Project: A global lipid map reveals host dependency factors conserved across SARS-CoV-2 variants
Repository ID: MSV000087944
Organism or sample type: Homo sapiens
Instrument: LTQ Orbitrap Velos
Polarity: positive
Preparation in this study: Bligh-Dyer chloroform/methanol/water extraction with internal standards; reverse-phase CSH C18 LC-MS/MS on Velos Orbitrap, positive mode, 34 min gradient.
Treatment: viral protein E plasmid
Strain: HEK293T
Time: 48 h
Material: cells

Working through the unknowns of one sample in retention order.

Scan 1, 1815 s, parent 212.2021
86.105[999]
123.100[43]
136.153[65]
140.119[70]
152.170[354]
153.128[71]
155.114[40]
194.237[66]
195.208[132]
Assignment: Tentative composition C13H26NO+. Some main peaks are unassigned, so the spectrum may be mixed.

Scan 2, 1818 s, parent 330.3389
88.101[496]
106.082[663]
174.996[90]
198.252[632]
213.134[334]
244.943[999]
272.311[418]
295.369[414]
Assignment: Tentative composition C20H44NO2+. Some main peaks are unassigned, so the spectrum may be mixed.

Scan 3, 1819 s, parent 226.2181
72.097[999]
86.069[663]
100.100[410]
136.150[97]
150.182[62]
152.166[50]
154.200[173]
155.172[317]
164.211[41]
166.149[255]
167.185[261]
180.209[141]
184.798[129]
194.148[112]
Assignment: Tentative composition C14H28NO+. This scan alone may not settle the call. Some main peaks are unassigned, so the spectrum may be mixed.

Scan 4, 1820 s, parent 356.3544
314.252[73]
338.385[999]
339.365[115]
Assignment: Tentative composition C22H46NO2+. Some main peaks are unassigned, so the spectrum may be mixed.

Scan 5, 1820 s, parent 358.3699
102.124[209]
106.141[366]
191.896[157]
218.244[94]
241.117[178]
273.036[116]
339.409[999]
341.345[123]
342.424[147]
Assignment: Tentative composition C22H48NO2+. Some main peaks are unassigned, so the spectrum may be mixed.

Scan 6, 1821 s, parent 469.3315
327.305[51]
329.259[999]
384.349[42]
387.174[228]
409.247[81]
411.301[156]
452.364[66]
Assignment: Tentative composition C28H46NaO4+. This scan alone may not settle the call. Some main peaks are unassigned, so the spectrum may be mixed.

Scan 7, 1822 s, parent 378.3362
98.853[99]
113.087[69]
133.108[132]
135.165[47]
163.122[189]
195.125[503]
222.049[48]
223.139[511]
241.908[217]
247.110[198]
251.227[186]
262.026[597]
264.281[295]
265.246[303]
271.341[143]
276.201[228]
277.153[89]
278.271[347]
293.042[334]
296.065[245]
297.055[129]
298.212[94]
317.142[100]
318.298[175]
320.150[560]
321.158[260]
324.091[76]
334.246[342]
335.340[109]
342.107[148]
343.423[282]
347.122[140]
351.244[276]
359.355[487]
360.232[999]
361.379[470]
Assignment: Composition C22H45NNaO2+; not identified further. This ion alone may not settle the call. Some main peaks are unassigned, so the spectrum may be mixed.

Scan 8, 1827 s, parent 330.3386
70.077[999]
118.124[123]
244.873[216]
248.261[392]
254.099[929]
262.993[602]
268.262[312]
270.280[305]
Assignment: Composition C20H44NO2+; not identified further.

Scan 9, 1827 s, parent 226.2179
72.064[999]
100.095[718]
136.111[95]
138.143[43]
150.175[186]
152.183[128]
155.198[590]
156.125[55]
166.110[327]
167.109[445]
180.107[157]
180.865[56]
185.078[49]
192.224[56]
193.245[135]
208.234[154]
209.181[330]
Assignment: Tentative composition C14H28NO+. This scan alone may not settle the call. Some main peaks are unassigned, so the spectrum may be mixed.

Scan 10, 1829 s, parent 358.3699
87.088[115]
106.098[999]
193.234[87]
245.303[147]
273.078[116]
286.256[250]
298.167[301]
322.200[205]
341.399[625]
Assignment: Tentative composition C22H48NO2+.

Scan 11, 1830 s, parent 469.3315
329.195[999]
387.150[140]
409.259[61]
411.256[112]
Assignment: Tentative composition C28H46NaO4+. This scan alone may not settle the call. Some main peaks are unassigned, so the spectrum may be mixed.

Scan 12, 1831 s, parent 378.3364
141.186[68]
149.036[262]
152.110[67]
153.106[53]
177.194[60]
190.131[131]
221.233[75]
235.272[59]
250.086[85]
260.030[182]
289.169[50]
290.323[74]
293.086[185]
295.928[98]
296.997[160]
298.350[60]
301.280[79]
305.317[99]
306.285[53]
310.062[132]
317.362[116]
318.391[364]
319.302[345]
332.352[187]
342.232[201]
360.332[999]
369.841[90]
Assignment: Composition C22H45NNaO2+; not identified further. This ion alone may not settle the call. Some main peaks are unassigned, so the spectrum may be mixed.

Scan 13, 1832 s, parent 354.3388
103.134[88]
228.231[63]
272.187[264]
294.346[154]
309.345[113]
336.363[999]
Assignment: Tentative composition C22H44NO2+. Some main peaks are unassigned, so the spectrum may be mixed.

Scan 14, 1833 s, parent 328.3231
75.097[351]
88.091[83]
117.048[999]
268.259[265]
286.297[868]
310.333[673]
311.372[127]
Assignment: Tentative composition C20H42NO2+. Some main peaks are unassigned, so the spectrum may be mixed.

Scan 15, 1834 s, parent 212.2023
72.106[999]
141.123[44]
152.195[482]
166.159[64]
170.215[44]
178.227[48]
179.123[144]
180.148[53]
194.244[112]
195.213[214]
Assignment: Tentative composition C13H26NO+. This scan alone may not settle the call. Some main peaks are unassigned, so the spectrum may be mixed.

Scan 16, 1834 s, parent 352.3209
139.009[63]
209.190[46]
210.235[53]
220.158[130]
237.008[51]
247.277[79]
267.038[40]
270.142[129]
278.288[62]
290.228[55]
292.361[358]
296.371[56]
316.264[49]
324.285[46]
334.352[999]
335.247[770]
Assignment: Tentative composition C20H43NNaO2+. This ion alone may not settle the call. Some main peaks are unassigned, so the spectrum may be mixed.
